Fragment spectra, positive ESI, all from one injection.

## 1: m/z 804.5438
large	804.552 [C44H80NNaO8P+ precursor]
small	184.072 185.075 413.266 414.268 599.505 621.484 680.627 745.477 [C41H71NaO8P+ (C3H9N lost)] 801.939
Which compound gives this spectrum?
Likely formula C44H80NO8P ([M+Na]+, ion C44H80NNaO8P+). Likely class: Glycerophospholipids. It comes off at 8.6 min.

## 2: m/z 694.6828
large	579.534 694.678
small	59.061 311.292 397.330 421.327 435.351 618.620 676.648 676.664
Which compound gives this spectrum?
Likely inorganic or metal-containing ion. This scan alone may not settle the call. It comes off at 8.7 min.

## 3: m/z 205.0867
large	149.023 [C8H5O3+ (C4H8 lost)]
small	57.071 93.035 121.029 [C7H5O2+ (C5H8O lost)] 128.957 145.051 163.969 169.967 187.977 188.092
Best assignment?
Likely Monobutyl phthalate, CCCCOC(=O)c1ccccc1C(=O)O or a close isomer (C12H14O4, [M+H-H2O]+). Likely class: Benzene and substituted derivatives. It comes off at 8.8 min.
Ranked candidates for C12H14O4 [M+H-H2O]+: Monobutyl phthalate, CCCCOC(=O)c1ccccc1C(=O)O 40% | none of these 60%

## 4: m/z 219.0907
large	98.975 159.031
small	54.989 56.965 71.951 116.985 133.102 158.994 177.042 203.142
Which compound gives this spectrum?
Likely metal adduct ion. It comes off at 8.8 min.

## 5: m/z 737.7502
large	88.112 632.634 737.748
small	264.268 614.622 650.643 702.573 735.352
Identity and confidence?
By mass alone: 88.112 C5H14N+. Candidate ion formulas, none certain: C47H97N2O3+ 0.31. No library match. It comes off at 8.9 min.

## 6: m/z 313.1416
large	91.055 [C7H7+] 149.022 [C8H5O3+ (C11H16O lost)] 205.085 [C12H13O3+ (C7H8O lost)]
small	57.072 69.070 121.031 210.932 257.249 281.248 313.142 [C19H21O4+ precursor]
Which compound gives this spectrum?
Likely Benzyl butyl phthalate, CCCCOC(=O)c1ccccc1C(=O)OCc1ccccc1 or a close isomer (C19H20O4, [M+H]+). Likely class: Benzene and substituted derivatives. It comes off at 9.1 min.
Ranked candidates for C19H20O4 [M+H]+: Benzyl butyl phthalate, CCCCOC(=O)c1ccccc1C(=O)OCc1ccccc1 45% | none of these 55%

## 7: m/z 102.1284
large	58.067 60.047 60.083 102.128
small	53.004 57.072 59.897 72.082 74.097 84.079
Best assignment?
Tentative composition C6H16N+. It comes off at 9.1 min.

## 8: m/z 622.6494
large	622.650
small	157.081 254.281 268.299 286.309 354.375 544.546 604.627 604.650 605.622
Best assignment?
Composition C41H84NO2+; not identified further. This scan alone may not settle the call. It comes off at 9.2 min.

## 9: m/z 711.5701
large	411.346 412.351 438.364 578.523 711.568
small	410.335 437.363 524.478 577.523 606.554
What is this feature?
Composition C47H76NaO3+; not identified further. Another ion of the same compound would help confirm this. It comes off at 9.2 min.

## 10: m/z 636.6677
large	268.300 [C18H38N+] 618.656 [C42H84NO+ (H2O lost)] 636.667 [C42H86NO2+ precursor]
small	282.318 286.312 [C18H40NO+] 296.331 368.390 [C24H50NO+] 619.635 634.632
What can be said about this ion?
[M+H]+ of C42H85NO2; a weak lead is N-[(2S,3R)-3-hydroxyoctadecan-2-yl]tetracosanamide, CCCCCCCCCCCCCCCCCCCCCCCC(=O)NC(C)C(O)CCCCCCCCCCCCCCC or something close to it. It comes off at 9.3 min.
Ranked candidates for C42H85NO2 [M+H]+: N-[(2S,3R)-3-hydroxyoctadecan-2-yl]tetracosanamide, CCCCCCCCCCCCCCCCCCCCCCCC(=O)NC(C)C(O)CCCCCCCCCCCCCCC 53% | N-(1-hydroxyoctadecan-2-yl)tetracosanamide, CCCCCCCCCCCCCCCCCCCCCCCC(=O)NC(CO)CCCCCCCCCCCCCCCC 5% | none of these 42%

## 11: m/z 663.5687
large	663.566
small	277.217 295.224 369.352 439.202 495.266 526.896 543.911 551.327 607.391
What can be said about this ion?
Likely formula C45H74O3 ([M+H]+, ion C45H75O3+). It comes off at 9.4 min.

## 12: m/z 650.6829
large	632.671 [C43H86NO+ (H2O lost)] 650.681 [C43H88NO2+ precursor]
small	268.300 [C18H38N+] 282.315 [C19H40N+] 286.310 [C18H40NO+] 296.333 [C20H42N+] 300.325 [C19H42NO+] 368.389 [C24H50NO+] 382.404 [C25H52NO+] 633.653 [C43H85O2+ (NH3 lost)]
Which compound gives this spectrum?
Likely formula C43H87NO2 ([M+H]+, ion C43H88NO2+). This scan alone may not settle the call. It comes off at 9.5 min.
Ranked candidates for C43H87NO2 [M+H]+: CCCCCCCCCCCCCCCCCCCCCCCC(=O)NC(CC)C(O)CCCCCCCCCCCCCCC (in silico) 7% | CCCCCCCCCCCCCCCCCCCCCCCC(=O)NC(C)C(O)CCCCCCCCCCCCCCCC (in silico) 6% | none of these 87%

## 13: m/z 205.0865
large	149.022 [C8H5O3+ (C4H8 lost)]
small	121.027 121.037 122.944 128.956 145.050 146.059 163.968 170.962 170.976
What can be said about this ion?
Likely Monobutyl phthalate, CCCCOC(=O)c1ccccc1C(=O)O or a close isomer (C12H14O4, [M+H-H2O]+). Likely class: Benzene and substituted derivatives. It comes off at 9.6 min.
Ranked candidates for C12H14O4 [M+H-H2O]+: Monobutyl phthalate, CCCCOC(=O)c1ccccc1C(=O)O 40% | none of these 60%

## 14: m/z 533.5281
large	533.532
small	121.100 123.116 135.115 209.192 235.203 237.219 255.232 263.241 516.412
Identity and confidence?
By mass alone: 123.116 C9H15+, 121.100 C9H13+. No confident formula. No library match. It comes off at 9.7 min.

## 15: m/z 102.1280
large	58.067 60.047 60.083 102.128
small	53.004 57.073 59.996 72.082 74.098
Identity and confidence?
Tentative composition C6H16N+. It comes off at 9.8 min.

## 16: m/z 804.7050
large	804.708 [C50H94NO6+ precursor]
small	505.424 [C32H57O4+] 507.439 [C32H59O4+] 509.454 [C32H61O4+] 545.455 [C35H61O4+] 547.471 [C35H63O4+] 559.474 [C36H63O4+] 575.503 [C37H67O4+] 603.536 [C39H71O4+] 797.664
Annotation?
Composition C50H94NO6+; not identified further. Likely class: Glycerolipids. It comes off at 9.8 min.

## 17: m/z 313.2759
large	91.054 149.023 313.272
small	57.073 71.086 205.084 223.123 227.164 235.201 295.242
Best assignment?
By mass alone: 91.054 C7H7+, 71.086 C5H11+. No confident formula. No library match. It comes off at 9.9 min.

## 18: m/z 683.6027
large	143.016 [C6H7O2S+] 413.307 [C24H45O3S+] 683.599 [C42H83O4S+ precursor]
small	55.021 71.087 89.006 115.021 [C5H7OS+] 161.025 [C6H9O3S+] 431.318 [C24H47O4S+] 665.697
Annotation?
[M+H]+ of C42H82O4S; a weak lead is octadecyl 3-(3-octadecoxy-3-oxopropyl)sulfanylpropanoate, CCCCCCCCCCCCCCCCCCOC(=O)CCSCCC(=O)OCCCCCCCCCCCCCCCCCC or something close to it. It comes off at 10.0 min.
Ranked candidates for C42H82O4S [M+H]+: octadecyl 3-(3-octadecoxy-3-oxopropyl)sulfanylpropanoate, CCCCCCCCCCCCCCCCCCOC(=O)CCSCCC(=O)OCCCCCCCCCCCCCCCCCC 61% | none of these 39%

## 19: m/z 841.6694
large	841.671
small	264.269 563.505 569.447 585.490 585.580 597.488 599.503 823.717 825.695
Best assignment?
Tentative composition C51H94KO6+. Another ion of the same compound would help confirm this. It comes off at 10.1 min.

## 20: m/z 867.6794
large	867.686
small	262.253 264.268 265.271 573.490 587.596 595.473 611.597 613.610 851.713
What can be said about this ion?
Tentative composition C53H96KO6+. Another ion of the same compound would help confirm this. It comes off at 10.2 min.

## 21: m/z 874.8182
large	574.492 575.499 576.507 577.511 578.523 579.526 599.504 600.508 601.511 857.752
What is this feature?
Tentative composition C56H108NO5+. It comes off at 10.2 min.

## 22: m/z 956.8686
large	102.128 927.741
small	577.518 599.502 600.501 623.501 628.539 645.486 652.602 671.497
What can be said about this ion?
Tentative composition C61H114NO6+. It comes off at 10.2 min.

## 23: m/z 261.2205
large	243.210 [C18H27+ (H2O lost)] 261.221 [C18H29O+ precursor]
small	79.055 81.071 [C6H9+ (C12H20O lost)] 91.054 [C7H7+ (C11H22O lost)] 93.070 [C7H9+ (C11H20O lost)] 121.101 [C9H13+ (C9H16O lost)] 163.148 [C12H19+ (C6H10O lost)] 173.132 [C13H17+ (C5H12O lost)] 177.163 [C13H21+ (C5H8O lost)]
What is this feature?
Tentatively the lipid FA 18:3 (C18H30O2, [M+H-H2O]+). It comes off at 10.3 min.

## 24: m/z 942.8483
large	88.113 942.850 [C60H112NO6+ precursor]
small	551.503 [C35H67O4+] 575.501 [C37H67O4+] 601.517 [C39H69O4+] 605.550 [C39H73O4+] 925.778 932.778 932.834 939.739
What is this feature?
Tentative composition C60H112NO6+. This scan alone may not settle the call. It comes off at 10.3 min.

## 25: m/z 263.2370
large	245.226 [C18H29+ (H2O lost)] 263.237 [C18H31O+ precursor]
small	67.056 81.071 91.054 [C7H7+ (C11H24O lost)] 95.086 [C7H11+ (C11H20O lost)] 109.101 [C8H13+ (C10H18O lost)] 133.100 [C10H13+ (C8H18O lost)] 147.117 [C11H15+ (C7H16O lost)] 161.132 [C12H17+ (C6H14O lost)]
What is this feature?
Composition C18H31O+; not identified further. Likely class: Fatty Acyls. It comes off at 10.4 min.

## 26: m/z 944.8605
large	944.861 [C60H114NO6+ precursor]
small	88.112 575.499 [C37H67O4+] 590.520 601.528 603.536 [C39H71O4+] 926.888 933.769 941.720 941.800
Annotation?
Tentative composition C60H114NO6+. This scan alone may not settle the call. It comes off at 10.5 min.

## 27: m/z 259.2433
large	147.116 [C11H15+ (C8H16 lost)] 259.240 [C19H31+ precursor]
small	98.975 105.070 [C8H9+ (C11H22 lost)] 107.086 [C8H11+ (C11H20 lost)] 119.084 [C9H11+ (C10H20 lost)] 133.100 135.116 [C10H15+ (C9H16 lost)] 161.130 203.178 [C15H23+ (C4H8 lost)]
What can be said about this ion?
Tentative composition C19H31+. It comes off at 10.5 min.
Ranked candidates for C19H32O [M+H-H2O]+: CCCC=CCC=CCC=CC=CC(O)CCCCC (in silico) 7% | CCCC=CCC=CC=CC(O)CC=CCCCCC (in silico) 3% | none of these 90%

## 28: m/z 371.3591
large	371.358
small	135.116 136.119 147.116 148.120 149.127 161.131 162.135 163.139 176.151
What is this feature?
Tentative composition C27H45+. The selected precursor is its M+2 isotope peak. It comes off at 10.6 min.

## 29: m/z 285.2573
large	285.256 [C21H33+ precursor]
small	81.071 [C6H9+] 119.086 [C9H11+ (C12H22 lost)] 135.115 147.119 149.134 161.132 [C12H17+ (C9H16 lost)] 175.147 [C13H19+ (C8H14 lost)] 189.163 [C14H21+ (C7H12 lost)] 203.179 [C15H23+ (C6H10 lost)]
Identity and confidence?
Tentatively pregnanediol, CC(O)C1CCC2C3CCC4CC(O)CCC4(C)C3CCC12C (C21H36O2, [M+H-2H2O]+). It comes off at 10.7 min.
Ranked candidates for C21H36O2 [M+H-2H2O]+: pregnanediol, CC(O)C1CCC2C3CCC4CC(O)CCC4(C)C3CCC12C 52% | none of these 48%

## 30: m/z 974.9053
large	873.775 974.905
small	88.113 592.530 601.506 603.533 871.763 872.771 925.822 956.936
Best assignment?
Tentative composition C62H118NO6+. The selected precursor is its M+2 isotope peak. It comes off at 10.9 min.

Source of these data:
Sample origin: Homo sapiens
Preparation in this study: Serum lipid extraction.
Method: LC-QTOF positive mode
Material: serum
Clinical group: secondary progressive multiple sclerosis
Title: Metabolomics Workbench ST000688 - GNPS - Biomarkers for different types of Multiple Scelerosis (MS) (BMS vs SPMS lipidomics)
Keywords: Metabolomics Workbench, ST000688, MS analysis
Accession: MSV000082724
